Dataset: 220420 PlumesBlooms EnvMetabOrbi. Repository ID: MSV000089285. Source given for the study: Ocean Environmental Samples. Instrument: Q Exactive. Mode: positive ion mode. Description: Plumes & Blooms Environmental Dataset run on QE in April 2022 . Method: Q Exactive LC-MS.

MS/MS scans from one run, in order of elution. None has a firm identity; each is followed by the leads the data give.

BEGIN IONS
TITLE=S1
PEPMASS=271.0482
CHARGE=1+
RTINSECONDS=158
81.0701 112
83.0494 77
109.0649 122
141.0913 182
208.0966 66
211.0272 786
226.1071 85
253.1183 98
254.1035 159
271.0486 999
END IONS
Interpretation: Neutral losses: C2H4O2 to 211.0272. By mass alone: 109.0649 C7H9O+, 83.0494 C5H7O+, 81.0701 C6H9+. Tentative formulas, best first: C11H12ClN2O4+ (57% of fragment height). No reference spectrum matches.

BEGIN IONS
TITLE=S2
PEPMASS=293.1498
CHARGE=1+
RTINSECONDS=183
130.0863 39 C6H12NO2+
146.0603 40 C9H8NO+
206.1038 45
233.1295 36 C13H17N2O2+ (C2H4O2 lost)
243.1129 52 C14H15N2O2+ (CH6O2 lost)
261.1237 145 C14H17N2O3+ (CH4O lost)
275.1032 69
275.1390 204 C15H19N2O3+ (H2O lost)
276.1240 46 C15H18NO4+ (NH3 lost)
293.1504 999 C15H21N2O4+ (precursor)
END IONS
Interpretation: Tentative composition C15H21N2O4+.

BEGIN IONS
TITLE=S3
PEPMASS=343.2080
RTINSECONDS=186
88.0395 334 C3H6NO2+
89.0599 711 C4H9O2+
119.0858 34
133.0861 506
177.1124 154 C8H17O4+
195.1231 33
283.1396 38
283.1754 999 C12H27O7+ (CH4N2O lost)
308.1140 67
326.1257 63
END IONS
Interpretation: [M+NH4]+ of C13H27NO8; best candidate, uncertain: NC(=O)OCCOCCOCCOCCOCCOCCO. Class: Carboxylic acids and derivatives.
Candidates for C13H27NO8 [M+NH4]+, with the chance of each: NC(=O)OCCOCCOCCOCCOCCOCCO 0.60 | something else 0.40

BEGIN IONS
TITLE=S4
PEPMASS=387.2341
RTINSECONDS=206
88.0395 252 C3H6NO2+
89.0599 951 C4H9O2+
133.0861 812
161.0925 63 C6H13N2O3+
177.1125 199 C8H17O4+
239.1494 49 C10H23O6+
283.1754 52 C12H27O7+
327.2019 999 C14H31O8+ (CH4N2O lost)
352.1073 51
352.1451 49
END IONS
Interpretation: Ion C15H35N2O9+, likely [M+NH4]+ of C15H31NO9; structure open.
Candidates for C15H31NO9 [M+NH4]+, with the chance of each: NC(=O)OCCOCCOCCOCCOCCOCCOCCO (in silico) 0.20 | something else 0.80

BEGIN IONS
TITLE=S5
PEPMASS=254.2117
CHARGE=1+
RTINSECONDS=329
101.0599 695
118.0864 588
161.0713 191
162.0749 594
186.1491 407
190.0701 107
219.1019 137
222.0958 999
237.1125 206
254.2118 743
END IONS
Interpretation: Neutral losses: C5H8 to 186.1491. By mass alone: 118.0864 C5H12NO2+, 101.0599 C5H9O2+. Formula: undetermined. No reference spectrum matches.

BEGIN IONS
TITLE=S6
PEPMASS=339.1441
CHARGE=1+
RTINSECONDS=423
159.0806 559 C11H11O+
173.0962 630 C12H13O+
201.0912 659 C13H13O2+
203.1069 582 C13H15O2+
219.1019 999 C13H15O3+
229.0865 650 C14H13O3+
233.1173 696 C14H17O3+
247.0964 803 C14H15O4+ (C3H8O3 lost)
261.1124 906 C15H17O4+ (C2H6O3 lost)
321.1699 714
END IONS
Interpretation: Ion C17H23O7+, likely [M+H]+ of C17H22O7; structure open.

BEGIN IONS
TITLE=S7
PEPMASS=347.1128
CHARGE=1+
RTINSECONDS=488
95.0856 113 C7H11+
111.0806 180 C7H11O+
121.0286 999 C7H5O2+
137.0962 110 C9H13O+
155.1066 147
269.1541 104
287.1652 110
291.1955 127
301.1805 90
329.1749 197
END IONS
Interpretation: Tentative composition C18H19O7+.

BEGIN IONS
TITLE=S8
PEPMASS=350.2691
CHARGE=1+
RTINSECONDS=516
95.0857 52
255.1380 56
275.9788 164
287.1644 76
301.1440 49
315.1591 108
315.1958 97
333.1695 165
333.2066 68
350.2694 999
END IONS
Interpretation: Tentative composition C21H36NO3+.
